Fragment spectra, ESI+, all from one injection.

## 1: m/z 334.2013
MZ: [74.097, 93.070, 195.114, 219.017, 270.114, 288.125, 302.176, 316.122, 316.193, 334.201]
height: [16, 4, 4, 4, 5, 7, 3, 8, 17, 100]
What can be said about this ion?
Ion formula C19H28NO4+; adduct and structure open. tR 3.1 min.

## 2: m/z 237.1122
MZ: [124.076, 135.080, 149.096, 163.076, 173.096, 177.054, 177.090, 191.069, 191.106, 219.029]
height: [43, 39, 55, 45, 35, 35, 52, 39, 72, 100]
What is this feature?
Ion formula C13H17O4+; adduct and structure open. Possibly formed in the source. Confidence 1.00. tR 3.3 min.
Peak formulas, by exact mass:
- 191.106 C12H15O2+ (loss of CH2O2)
- 173.096 C12H13O+ (loss of CH2O2 + H2O)
- 163.076 C10H11O2+ (loss of C3H6O2)
- 149.096 C10H13O+ (loss of C3H4O3)
- 135.080 C9H11O+ (loss of C4H6O3)

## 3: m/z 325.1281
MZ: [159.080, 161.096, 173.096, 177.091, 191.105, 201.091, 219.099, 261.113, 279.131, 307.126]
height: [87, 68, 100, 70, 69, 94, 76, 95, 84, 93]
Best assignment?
Ion C16H21O7+, likely [M+H]+ of C16H20O7; structure open. This scan alone may not settle the call. Confidence 0.80. tR 3.1 min.
Peak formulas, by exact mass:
- 261.113 C15H17O4+ (loss of CH2O2 + H2O)
- 201.091 C13H13O2+ (loss of C3H8O5)
- 177.091 C11H13O2+ (loss of C5H8O5)
- 173.096 C12H13O+ (loss of C4H8O6)
- 161.096 C11H13O+ (loss of C5H8O6)
- 159.080 C11H11O+ (loss of C5H10O6)

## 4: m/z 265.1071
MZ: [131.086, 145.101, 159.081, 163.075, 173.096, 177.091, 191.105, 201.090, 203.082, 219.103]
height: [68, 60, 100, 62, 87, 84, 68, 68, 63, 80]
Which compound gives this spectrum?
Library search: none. Formula: undetermined. Mass differences fit CH2O2 to 219.103, CH2O2 + H2O to 201.090. Fragments with one fitting formula: 145.101 C11H13+, 131.086 C10H11+. tR 2.9 min.

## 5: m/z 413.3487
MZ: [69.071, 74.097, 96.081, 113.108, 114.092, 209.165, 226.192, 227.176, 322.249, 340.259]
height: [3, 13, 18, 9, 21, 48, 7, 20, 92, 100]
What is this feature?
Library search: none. Formula candidates: C22H45N4O3+ (72% of fragment height). Fragments with one fitting formula: 114.092 C6H12NO+, 113.108 C6H13N2+, 96.081 C6H10N+, 74.097 C4H12N+. tR 3.0 min.

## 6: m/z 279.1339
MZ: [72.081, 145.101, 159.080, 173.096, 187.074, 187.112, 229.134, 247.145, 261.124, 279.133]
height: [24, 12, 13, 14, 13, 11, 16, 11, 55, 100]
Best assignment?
Tentative composition C14H19N2O4+. This scan alone may not settle the call. Confidence 0.86. tR 2.8 min.
Peak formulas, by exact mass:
- 279.133 C14H19N2O4+ precursor
- 261.124 C14H17N2O3+ (loss of H2O)
- 187.112 C13H15O+ (loss of CH4N2O3)
- 173.096 C12H13O+ (loss of C2H6N2O3)
- 159.080 C11H11O+ (loss of C3H8N2O3)
- 145.101 C11H13+ (loss of C3H6N2O4)
- 72.081 C4H10N+

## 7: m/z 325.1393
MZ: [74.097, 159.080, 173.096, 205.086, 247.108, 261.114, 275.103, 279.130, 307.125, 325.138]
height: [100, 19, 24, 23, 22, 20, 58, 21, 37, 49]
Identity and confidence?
Tentative composition C15H21N2O6+. Confidence 0.72. tR 2.9 min.
Peak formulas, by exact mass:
- 325.138 C15H21N2O6+ precursor
- 275.103 C14H15N2O4+ (loss of CH6O2)
- 247.108 C13H15N2O3+ (loss of C2H6O3)
- 205.086 C12H13O3+ (loss of C3H8N2O3)
- 173.096 C12H13O+ (loss of C3H8N2O5)
- 159.080 C11H11O+ (loss of C4H10N2O5)
- 74.097 C4H12N+

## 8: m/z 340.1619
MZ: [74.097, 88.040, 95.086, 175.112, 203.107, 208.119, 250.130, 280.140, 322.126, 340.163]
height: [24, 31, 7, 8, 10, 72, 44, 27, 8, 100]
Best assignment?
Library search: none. Formula: undetermined. Mass differences fit C5H8O4 to 208.119. Fragments with one fitting formula: 95.086 C7H11+, 88.040 C3H6NO2+, 74.097 C4H12N+. tR 3.1 min.

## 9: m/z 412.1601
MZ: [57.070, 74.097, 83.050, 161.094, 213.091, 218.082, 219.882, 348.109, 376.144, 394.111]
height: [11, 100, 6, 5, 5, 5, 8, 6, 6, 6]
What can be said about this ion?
Tentative composition C19H26NO9+. This ion alone may not settle the call. Confidence 0.68. tR 2.8 min.
Peak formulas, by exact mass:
- 348.109 C17H18NO7+ (loss of C2H8O2)
- 218.082 C12H12NO3+ (loss of C7H14O6)
- 213.091 C14H13O2+ (loss of C5H13NO7)
- 83.050 C5H7O+
- 74.097 C4H12N+
- 57.070 C4H9+

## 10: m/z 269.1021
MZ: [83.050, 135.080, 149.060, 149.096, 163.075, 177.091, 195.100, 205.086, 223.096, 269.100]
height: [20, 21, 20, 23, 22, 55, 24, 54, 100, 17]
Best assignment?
Ion C13H17O6+, likely [M+H]+ of C13H16O6; structure open. Confidence 0.86. tR 3.0 min.
Peak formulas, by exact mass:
- 269.100 C13H17O6+ precursor
- 205.086 C12H13O3+ (loss of CH2O2 + H2O)
- 177.091 C11H13O2+ (loss of C2H4O4)
- 163.075 C10H11O2+ (loss of C3H6O4)
- 149.096 C10H13O+ (loss of C3H4O5)
- 149.060 C9H9O2+ (loss of C4H8O4)
- 135.080 C9H11O+ (loss of C4H6O5)
- 83.050 C5H7O+ (loss of C8H10O5)

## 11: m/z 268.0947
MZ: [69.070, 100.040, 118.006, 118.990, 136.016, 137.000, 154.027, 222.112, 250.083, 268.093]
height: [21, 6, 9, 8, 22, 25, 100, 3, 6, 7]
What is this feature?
Likely calcium adduct ion: CaC7H20N2O6+. Confidence 0.55. tR 2.8 min.

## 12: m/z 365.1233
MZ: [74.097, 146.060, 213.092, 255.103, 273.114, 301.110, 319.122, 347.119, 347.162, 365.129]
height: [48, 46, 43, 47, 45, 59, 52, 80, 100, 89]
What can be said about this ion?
Ion C18H21O8+, likely [M+H]+ of C18H20O8; structure open. Confidence 0.82. tR 2.8 min.
Peak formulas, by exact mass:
- 255.103 C16H15O3+ (loss of C2H6O5)
- 213.092 C14H13O2+ (loss of C4H8O6)

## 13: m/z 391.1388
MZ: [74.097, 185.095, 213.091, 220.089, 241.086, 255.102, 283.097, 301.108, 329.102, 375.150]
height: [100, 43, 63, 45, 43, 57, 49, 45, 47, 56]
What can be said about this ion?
Ion C20H23O8+, likely [M+H]+ of C20H22O8; structure open. Confidence 0.74. tR 3.1 min.
Peak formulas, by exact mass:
- 301.108 C17H17O5+ (loss of C3H6O3)
- 283.097 C17H15O4+ (loss of C3H8O4)
- 255.102 C16H15O3+ (loss of C4H8O5)
- 241.086 C15H13O3+ (loss of C5H10O5)
- 220.089 C16H12O+•
- 213.091 C14H13O2+ (loss of C6H10O6)

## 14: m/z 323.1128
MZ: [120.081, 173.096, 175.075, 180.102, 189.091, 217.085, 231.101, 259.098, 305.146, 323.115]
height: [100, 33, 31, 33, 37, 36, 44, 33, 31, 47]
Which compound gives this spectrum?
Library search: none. Formula: undetermined. Mass differences fit CH2O2 + H2O to 259.098. Fragments with one fitting formula: 120.081 C8H10N+. tR 3.2 min.

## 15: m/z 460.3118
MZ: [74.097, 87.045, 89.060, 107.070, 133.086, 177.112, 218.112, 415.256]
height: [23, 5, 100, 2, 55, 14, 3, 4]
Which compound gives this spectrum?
Tentative composition C20H46NO10+. Confidence 0.57. tR 3.1 min.
Peak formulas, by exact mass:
- 177.112 C8H17O4+
- 133.086 C6H13O3+
- 89.060 C4H9O2+
- 87.045 C4H7O2+

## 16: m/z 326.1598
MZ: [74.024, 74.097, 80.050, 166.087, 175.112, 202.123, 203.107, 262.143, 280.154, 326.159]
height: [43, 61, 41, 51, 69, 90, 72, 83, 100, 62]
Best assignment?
Ion C16H24NO6+, likely [M+H]+ of C16H23NO6; structure open. Likely class: Carboxylic acids and derivatives. Confidence 0.89. tR 3.2 min.
Peak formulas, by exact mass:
- 326.159 C16H24NO6+ precursor
- 280.154 C15H22NO4+ (loss of CH2O2)
- 262.143 C15H20NO3+ (loss of CH2O2 + H2O)
- 203.107 C13H15O2+ (loss of C3H9NO4)
- 202.123 C13H16NO+ (loss of C3H8O5)
- 175.112 C12H15O+ (loss of C4H9NO5)
- 166.087 C9H12NO2+ (loss of C7H12O4)
- 80.050 C5H6N+
- 74.097 C4H12N+
- 74.024 C2H4NO2+

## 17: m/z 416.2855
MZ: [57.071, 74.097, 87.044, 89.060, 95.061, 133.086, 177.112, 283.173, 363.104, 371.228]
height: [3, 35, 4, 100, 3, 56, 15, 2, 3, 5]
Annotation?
Tentative composition C18H42NO9+. Confidence 0.57. tR 2.8 min.
Peak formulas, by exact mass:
- 371.228 C16H35O9+ (loss of C2H7N)
- 177.112 C8H17O4+
- 133.086 C6H13O3+
- 89.060 C4H9O2+
- 87.044 C4H7O2+

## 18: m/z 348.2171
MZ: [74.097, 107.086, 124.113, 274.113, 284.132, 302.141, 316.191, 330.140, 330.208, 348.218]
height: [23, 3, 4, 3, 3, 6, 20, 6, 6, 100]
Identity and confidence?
Ion C20H30NO4+, likely [M+H]+ of C20H29NO4; structure open. Confidence 0.79. tR 3.3 min.
Peak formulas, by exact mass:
- 348.218 C20H30NO4+ precursor
- 330.208 C20H28NO3+ (loss of H2O)
- 316.191 C19H26NO3+ (loss of CH4O)
- 124.113 C8H14N+
- 107.086 C8H11+
- 74.097 C4H12N+

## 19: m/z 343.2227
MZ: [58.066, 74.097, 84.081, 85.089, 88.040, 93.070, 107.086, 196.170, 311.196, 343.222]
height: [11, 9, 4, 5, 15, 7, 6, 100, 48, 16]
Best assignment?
Tentative composition C17H31N2O5+. The call may need more than this one scan. Confidence 0.68. tR 2.9 min.
Peak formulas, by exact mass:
- 343.222 C17H31N2O5+ precursor
- 196.170 C12H22NO+ (loss of C5H9NO4)
- 107.086 C8H11+
- 93.070 C7H9+
- 88.040 C3H6NO2+
- 84.081 C5H10N+
- 74.097 C4H12N+
- 58.066 C3H8N+

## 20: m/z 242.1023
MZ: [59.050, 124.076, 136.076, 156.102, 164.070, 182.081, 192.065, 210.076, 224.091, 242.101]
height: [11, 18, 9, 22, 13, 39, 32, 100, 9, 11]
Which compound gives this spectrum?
Ion C11H16NO5+, likely [M+H]+ of C11H15NO5; structure open. Confidence 0.86. tR 3.0 min.
Peak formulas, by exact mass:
- 242.101 C11H16NO5+ precursor
- 210.076 C10H12NO4+ (loss of CH4O)
- 192.065 C10H10NO3+ (loss of CH6O2)
- 182.081 C9H12NO3+ (loss of C2H4O2)
- 156.102 C8H14NO2+ (loss of C3H2O3)
- 136.076 C8H10NO+ (loss of C3H6O4)
- 124.076 C7H10NO+ (loss of C4H6O4)
- 59.050 C3H7O+ (loss of C8H9NO4)

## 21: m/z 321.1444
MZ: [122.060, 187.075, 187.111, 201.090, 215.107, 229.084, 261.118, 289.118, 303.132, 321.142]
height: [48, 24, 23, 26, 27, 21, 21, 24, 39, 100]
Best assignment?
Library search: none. Formula: undetermined. Mass differences fit CH4O to 289.118. Fragments with one fitting formula: 122.060 C7H8NO+. tR 2.9 min.

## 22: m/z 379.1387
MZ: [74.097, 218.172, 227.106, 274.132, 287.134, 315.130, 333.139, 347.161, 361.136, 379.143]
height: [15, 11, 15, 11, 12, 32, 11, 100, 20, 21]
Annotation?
Ion C19H23O8+, likely [M+H]+ of C19H22O8; structure open. Some main peaks are unassigned, so the spectrum may be mixed. tR 3.1 min.

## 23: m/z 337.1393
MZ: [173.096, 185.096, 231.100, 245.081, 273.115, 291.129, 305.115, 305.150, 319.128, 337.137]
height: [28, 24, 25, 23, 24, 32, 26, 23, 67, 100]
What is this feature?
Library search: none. Formula: undetermined. Mass differences fit CH4O to 305.115. Fragments with one fitting formula: 173.096 C12H13O+. tR 2.8 min.

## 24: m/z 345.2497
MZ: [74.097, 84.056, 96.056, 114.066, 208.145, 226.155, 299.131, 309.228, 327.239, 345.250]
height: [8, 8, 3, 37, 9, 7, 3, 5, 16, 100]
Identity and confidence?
Tentative composition C16H33N4O4+. Confidence 0.59. tR 3.0 min.
Peak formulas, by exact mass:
- 345.250 C16H33N4O4+ precursor
- 309.228 C16H29N4O2+ (loss of 2 H2O)
- 226.155 C11H20N3O2+ (loss of C5H13NO2)
- 114.066 C4H8N3O+
- 96.056 C4H6N3+
- 84.056 C3H6N3+
- 74.097 C4H12N+

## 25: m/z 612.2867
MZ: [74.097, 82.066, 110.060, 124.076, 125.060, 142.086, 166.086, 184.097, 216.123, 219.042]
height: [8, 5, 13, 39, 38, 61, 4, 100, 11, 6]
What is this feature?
Tentative composition C26H46NO15+. This scan alone may not settle the call. Confidence 0.76. tR 3.3 min.
Peak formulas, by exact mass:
- 216.123 C10H18NO4+
- 184.097 C9H14NO3+
- 142.086 C7H12NO2+
- 125.060 C7H9O2+
- 124.076 C7H10NO+
- 110.060 C6H8NO+
- 82.066 C5H8N+
- 74.097 C4H12N+

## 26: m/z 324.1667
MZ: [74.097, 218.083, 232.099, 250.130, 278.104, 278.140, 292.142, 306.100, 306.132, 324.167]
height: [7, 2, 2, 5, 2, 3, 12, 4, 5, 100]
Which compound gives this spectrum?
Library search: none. Formula: undetermined. Mass differences fit CH4O to 292.142. Fragments with one fitting formula: 74.097 C4H12N+. tR 3.1 min.

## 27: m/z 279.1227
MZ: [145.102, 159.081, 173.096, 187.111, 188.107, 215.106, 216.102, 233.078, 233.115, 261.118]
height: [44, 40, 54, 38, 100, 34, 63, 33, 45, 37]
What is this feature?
Ion C15H19O5+, likely [M+H]+ of C15H18O5; structure open. This scan alone may not settle the call. Confidence 0.85. tR 3.1 min.
Peak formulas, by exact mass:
- 187.111 C13H15O+ (loss of C2H4O4)
- 173.096 C12H13O+ (loss of C3H6O4)
- 159.081 C11H11O+ (loss of C4H8O4)
- 145.102 C11H13+ (loss of C4H6O5)

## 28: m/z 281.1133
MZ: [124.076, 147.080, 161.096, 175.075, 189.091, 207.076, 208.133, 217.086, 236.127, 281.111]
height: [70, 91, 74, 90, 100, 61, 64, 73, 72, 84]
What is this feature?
Tentative composition C13H17N2O5+. Confidence 0.57. tR 3.1 min.
Peak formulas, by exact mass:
- 281.111 C13H17N2O5+ precursor
- 207.076 C10H11N2O3+ (loss of C3H6O2)
- 189.091 C12H13O2+ (loss of CH4N2O3)
- 175.075 C11H11O2+ (loss of C2H6N2O3)
- 161.096 C11H13O+ (loss of C2H4N2O4)
- 147.080 C10H11O+ (loss of C3H6N2O4)
- 124.076 C7H10NO+ (loss of C6H7NO4)

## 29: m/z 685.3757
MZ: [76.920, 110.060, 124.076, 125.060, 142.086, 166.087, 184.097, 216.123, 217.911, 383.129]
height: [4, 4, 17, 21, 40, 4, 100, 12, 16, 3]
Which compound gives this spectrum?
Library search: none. Formula candidates: C30H57N2O15+ (77% of fragment height). Fragments with one fitting formula: 142.086 C7H12NO2+, 125.060 C7H9O2+, 124.076 C7H10NO+. tR 3.3 min.

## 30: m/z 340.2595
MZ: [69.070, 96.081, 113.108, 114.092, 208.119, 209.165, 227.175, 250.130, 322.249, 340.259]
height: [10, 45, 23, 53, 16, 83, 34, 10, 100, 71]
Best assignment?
Ion formula C18H34N3O3+; adduct and structure open. Confidence 0.99. tR 3.0 min.
Peak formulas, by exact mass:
- 340.259 C18H34N3O3+ precursor
- 227.175 C12H23N2O2+ (loss of C6H11NO)
- 209.165 C12H21N2O+ (loss of C6H13NO2)
- 114.092 C6H12NO+
- 113.108 C6H13N2+
- 96.081 C6H10N+
- 69.070 C5H9+

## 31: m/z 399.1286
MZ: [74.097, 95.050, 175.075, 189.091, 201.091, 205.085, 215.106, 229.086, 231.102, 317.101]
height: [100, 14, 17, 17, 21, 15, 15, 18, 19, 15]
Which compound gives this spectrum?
Ion C18H23O10+, likely [M+H]+ of C18H22O10; structure open. Confidence 0.72. tR 3.1 min.
Peak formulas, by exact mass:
- 231.102 C14H15O3+ (loss of C4H8O7)
- 229.086 C14H13O3+ (loss of C4H10O7)
- 201.091 C13H13O2+ (loss of C5H10O8)
- 189.091 C12H13O2+
- 95.050 C6H7O+

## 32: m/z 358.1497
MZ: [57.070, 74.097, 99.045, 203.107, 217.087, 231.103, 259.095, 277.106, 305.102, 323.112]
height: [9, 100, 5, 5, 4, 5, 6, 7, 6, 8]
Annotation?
Tentative composition C16H24NO8+. Confidence 0.68. tR 3.2 min.
Peak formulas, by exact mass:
- 305.102 C16H17O6+ (loss of 2 H2O + NH3)
- 231.103 C14H15O3+ (loss of C2H9NO5)
- 217.087 C13H13O3+ (loss of C3H11NO5)
- 203.107 C13H15O2+ (loss of C3H9NO6)
- 99.045 C5H7O2+
- 57.070 C4H9+

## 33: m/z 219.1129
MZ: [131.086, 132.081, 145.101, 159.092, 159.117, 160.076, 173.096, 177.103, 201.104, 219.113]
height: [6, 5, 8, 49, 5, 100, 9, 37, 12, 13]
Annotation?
[M+H]+ of C12H14N2O2; a weak lead is N-Acetylserotonin, CC(=O)NCCc1c[nH]c2ccc(O)cc12 or something close to it. Confidence 0.53. tR 3.2 min.
Candidates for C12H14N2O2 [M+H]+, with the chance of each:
- N-Acetylserotonin, CC(=O)NCCc1c[nH]c2ccc(O)cc12: 0.10
- N-[2-(2-oxo-1,3-dihydroindol-3-yl)ethyl]acetamide, CC(=O)NCCC1C(=O)Nc2ccccc21: 0.09
- 1-acetyl-1,2,3,3a,8,8ahexahydropyrrolo[2,3-b]indol-3a-ol, CC(=O)N1CCC2(O)c3ccccc3NC12: 0.04
- something else: 0.77
Peak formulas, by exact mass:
- 219.113 C12H15N2O2+ precursor
- 177.103 C10H13N2O+ (loss of C2H2O)
- 160.076 C10H10NO+ (loss of C2H5NO)
- 159.092 C10H11N2+ (loss of C2H4O2)
- 145.101 C11H13+ (loss of CH2N2O2)
- 132.081 C9H10N+ (loss of C3H5NO2)
- 131.086 C10H11+ (loss of C2H4N2O2)

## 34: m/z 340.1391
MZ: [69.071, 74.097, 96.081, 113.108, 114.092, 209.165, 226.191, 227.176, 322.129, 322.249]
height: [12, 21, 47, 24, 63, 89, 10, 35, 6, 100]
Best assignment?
Tentative composition C16H22NO7+. This scan alone may not settle the call. Some main peaks are unassigned, so the spectrum may be mixed. tR 3.0 min.

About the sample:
Source given for the study: environmental samples
Acquired on: Q Exactive HF
Preparation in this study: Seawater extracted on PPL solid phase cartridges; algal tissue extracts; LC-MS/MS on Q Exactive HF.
Run details: water position: Mid_water; extract: PPL solid phase extraction; material: seawater dissolved organic matter; setting: kelp forest site 2
Title: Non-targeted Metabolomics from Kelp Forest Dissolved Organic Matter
